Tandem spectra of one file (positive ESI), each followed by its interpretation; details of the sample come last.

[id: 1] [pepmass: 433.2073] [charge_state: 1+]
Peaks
83.050(0.08) C5H7O+
111.044(0.14) C6H7O2+
129.055(0.04) C6H9O3+
155.070(1.00) C8H11O3+
156.074(0.10)
173.081(0.20) C8H13O4+
217.107(0.16) C10H17O5+
389.181(0.09) C18H29O9+
433.207(0.35) C20H33O10+ (precursor)
Call: Tentatively 1,4,7,14,17,20-hexaoxacyclohexacosane-8,13,21,26-tetrone, O=C1CCCCC(=O)OCCOCCOC(=O)CCCCC(=O)OCCOCCO1 (C20H32O10, [M+H]+). Likely class: Carboxylic acids and derivatives. Retention time: 11.9 min.
Possible structures for C20H32O10 [M+H]+ (probability): 1,4,7,14,17,20-hexaoxacyclohexacosane-8,13,21,26-tetrone, O=C1CCCCC(=O)OCCOCCOC(=O)CCCCC(=O)OCCOCCO1 (67%) | other (33%)

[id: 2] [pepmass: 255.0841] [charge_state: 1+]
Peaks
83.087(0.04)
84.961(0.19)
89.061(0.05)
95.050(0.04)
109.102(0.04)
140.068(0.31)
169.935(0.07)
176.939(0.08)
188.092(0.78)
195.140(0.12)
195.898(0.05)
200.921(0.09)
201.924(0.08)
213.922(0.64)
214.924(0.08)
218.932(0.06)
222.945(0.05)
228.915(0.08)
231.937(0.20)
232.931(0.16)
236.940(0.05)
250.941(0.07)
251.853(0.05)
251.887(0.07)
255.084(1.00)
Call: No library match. No confident formula. Fragments with one fitting formula: 89.061 C4H9O2+. Retention time: 12.0 min.

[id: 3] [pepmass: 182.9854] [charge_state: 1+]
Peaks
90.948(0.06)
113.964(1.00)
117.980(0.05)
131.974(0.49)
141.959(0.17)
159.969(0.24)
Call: Reads as inorganic or metal-containing ion. Retention time: 11.9 min.

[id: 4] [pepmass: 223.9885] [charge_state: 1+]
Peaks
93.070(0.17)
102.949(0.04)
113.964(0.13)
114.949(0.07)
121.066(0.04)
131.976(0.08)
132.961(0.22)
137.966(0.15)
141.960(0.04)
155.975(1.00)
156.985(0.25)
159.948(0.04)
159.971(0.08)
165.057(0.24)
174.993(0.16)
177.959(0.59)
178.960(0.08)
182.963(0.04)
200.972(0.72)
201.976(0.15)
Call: Reads as inorganic or metal-containing ion. Retention time: 11.9 min.

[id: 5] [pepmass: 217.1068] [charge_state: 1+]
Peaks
83.050(0.13) C5H7O+
85.066(0.04) C5H9O+
87.046(0.05) C4H7O2+
89.060(0.07) C4H9O2+
101.060(0.13) C5H9O2+
111.044(0.52) C6H7O2+
112.049(0.05)
127.077(0.05) C7H11O2+
129.056(0.19) C6H9O3+
155.070(0.92) C8H11O3+
155.977(0.05)
156.074(0.10)
172.136(0.08)
173.081(0.64) C8H13O4+
174.084(0.08)
193.951(0.05)
194.943(0.74)
195.946(0.09)
199.100(0.08)
212.957(0.07)
217.106(1.00) C10H17O5+ (precursor)
Call: Tentatively Lactone G (AA-DEG), O=C1CCCCC(=O)OCCOCCO1 (C10H16O5, [M+H]+). This scan alone may not settle the call. Retention time: 12.0 min.
Possible structures for C10H16O5 [M+H]+ (probability): Lactone G (AA-DEG), O=C1CCCCC(=O)OCCOCCO1 (57%) | other (43%)

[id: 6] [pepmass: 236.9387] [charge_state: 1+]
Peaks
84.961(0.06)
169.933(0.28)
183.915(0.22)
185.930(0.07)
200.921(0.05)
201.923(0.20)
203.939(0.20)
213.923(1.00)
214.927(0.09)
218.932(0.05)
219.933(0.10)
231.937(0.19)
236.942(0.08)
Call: Reads as inorganic or metal-containing ion. Retention time: 11.9 min.

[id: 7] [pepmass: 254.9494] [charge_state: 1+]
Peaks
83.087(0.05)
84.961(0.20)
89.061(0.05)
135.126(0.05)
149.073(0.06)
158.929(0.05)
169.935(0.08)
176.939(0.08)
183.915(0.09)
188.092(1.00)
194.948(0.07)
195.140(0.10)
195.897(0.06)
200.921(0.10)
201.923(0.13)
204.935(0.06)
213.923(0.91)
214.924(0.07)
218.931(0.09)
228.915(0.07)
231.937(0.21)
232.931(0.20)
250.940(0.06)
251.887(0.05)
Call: Reads as inorganic or metal-containing ion. Retention time: 11.9 min.

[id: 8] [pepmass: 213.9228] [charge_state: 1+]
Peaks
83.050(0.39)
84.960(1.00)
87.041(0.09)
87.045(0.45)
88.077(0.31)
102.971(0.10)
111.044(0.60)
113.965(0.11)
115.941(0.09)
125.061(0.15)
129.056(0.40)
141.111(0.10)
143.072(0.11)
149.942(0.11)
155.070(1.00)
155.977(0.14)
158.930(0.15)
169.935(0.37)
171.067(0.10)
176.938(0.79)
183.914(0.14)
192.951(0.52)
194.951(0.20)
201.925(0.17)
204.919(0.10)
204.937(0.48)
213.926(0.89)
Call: Likely iron adduct ion: FeC5H3N2O2Cl+. Retention time: 11.9 min.

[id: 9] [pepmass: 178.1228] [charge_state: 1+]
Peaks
88.023(0.02)
91.055(0.13) C7H7+
102.950(0.02)
119.049(0.44) C8H7O+
120.054(0.04)
121.066(0.02) C8H9O+
126.974(0.02)
131.976(0.03)
132.959(0.03)
137.966(0.02)
141.961(0.03)
142.969(0.02)
155.975(0.16)
156.977(0.02)
172.952(0.07)
174.985(0.20)
178.123(1.00) C11H16NO+ (precursor)
Call: Ion formula probably C11H16NO+. Retention time: 11.9 min.

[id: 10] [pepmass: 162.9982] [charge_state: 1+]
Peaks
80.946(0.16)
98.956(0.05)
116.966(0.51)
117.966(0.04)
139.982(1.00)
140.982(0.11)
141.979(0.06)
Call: Reads as inorganic or metal-containing ion. Retention time: 12.0 min.

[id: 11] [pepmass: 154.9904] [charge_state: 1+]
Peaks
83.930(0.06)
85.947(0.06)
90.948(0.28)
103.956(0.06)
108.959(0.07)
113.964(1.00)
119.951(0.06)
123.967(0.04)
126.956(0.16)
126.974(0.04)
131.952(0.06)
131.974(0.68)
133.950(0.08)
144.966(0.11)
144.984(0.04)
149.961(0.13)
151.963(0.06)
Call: Reads as inorganic or metal-containing ion. Retention time: 11.9 min.

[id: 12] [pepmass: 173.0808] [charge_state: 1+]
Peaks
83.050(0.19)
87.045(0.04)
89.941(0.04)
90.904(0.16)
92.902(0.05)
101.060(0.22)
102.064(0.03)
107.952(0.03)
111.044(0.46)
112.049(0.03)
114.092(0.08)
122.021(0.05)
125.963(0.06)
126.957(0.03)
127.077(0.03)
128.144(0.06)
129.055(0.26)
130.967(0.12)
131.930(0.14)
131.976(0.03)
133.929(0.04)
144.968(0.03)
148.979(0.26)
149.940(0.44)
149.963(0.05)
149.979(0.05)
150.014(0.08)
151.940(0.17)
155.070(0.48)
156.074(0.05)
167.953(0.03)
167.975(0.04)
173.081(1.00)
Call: Composition C8H13O4+; not identified further. Retention time: 11.9 min.

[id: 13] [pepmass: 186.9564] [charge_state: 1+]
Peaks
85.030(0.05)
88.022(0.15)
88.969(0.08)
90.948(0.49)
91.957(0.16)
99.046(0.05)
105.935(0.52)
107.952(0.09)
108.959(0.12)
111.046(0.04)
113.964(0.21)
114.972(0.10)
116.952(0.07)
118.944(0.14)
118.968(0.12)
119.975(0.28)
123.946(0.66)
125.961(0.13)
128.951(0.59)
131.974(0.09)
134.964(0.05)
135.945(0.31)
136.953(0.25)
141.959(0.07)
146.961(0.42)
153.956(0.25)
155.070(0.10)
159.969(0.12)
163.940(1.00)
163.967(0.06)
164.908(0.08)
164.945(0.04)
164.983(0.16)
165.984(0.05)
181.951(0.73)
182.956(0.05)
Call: Reads as inorganic or metal-containing ion. Retention time: 11.9 min.

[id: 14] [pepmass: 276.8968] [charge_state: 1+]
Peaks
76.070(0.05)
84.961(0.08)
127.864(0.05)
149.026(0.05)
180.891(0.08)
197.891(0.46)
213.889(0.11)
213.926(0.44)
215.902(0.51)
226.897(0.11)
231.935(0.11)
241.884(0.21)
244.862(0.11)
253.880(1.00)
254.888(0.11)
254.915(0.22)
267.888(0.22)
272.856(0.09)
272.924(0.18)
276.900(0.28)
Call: Reads as inorganic or metal-containing ion. Retention time: 12.0 min.

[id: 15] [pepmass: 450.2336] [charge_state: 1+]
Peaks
111.045(0.09) C6H7O2+
155.070(1.00) C8H11O3+
156.076(0.14)
173.081(0.23) C8H13O4+
217.111(0.16) C13H15NO2+•
389.187(0.11)
433.207(0.95) C20H33O10+
434.210(0.24)
Call: Likely 1,4,7,14,17,20-hexaoxacyclohexacosane-8,13,21,26-tetrone, O=C1CCCCC(=O)OCCOCCOC(=O)CCCCC(=O)OCCOCCO1 (C20H32O10, [M+NH4]+). Likely class: Carboxylic acids and derivatives. Retention time: 11.9 min.
Possible structures for C20H32O10 [M+NH4]+ (probability): 1,4,7,14,17,20-hexaoxacyclohexacosane-8,13,21,26-tetrone, O=C1CCCCC(=O)OCCOCCOC(=O)CCCCC(=O)OCCOCCO1 (73%) | other (27%)

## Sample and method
Organism or sample type: Homo sapiens
Instrument: Q Exactive
Preparation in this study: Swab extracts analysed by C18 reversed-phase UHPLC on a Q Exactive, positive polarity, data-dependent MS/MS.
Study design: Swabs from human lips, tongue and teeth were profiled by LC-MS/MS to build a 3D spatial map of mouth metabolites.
Method: C18 RP-UHPLC, Q Exactive, positive mode
Material: mouth swab
Dataset: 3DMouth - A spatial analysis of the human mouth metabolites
Tags: Human, Swab, Mouth, Teeth
Repository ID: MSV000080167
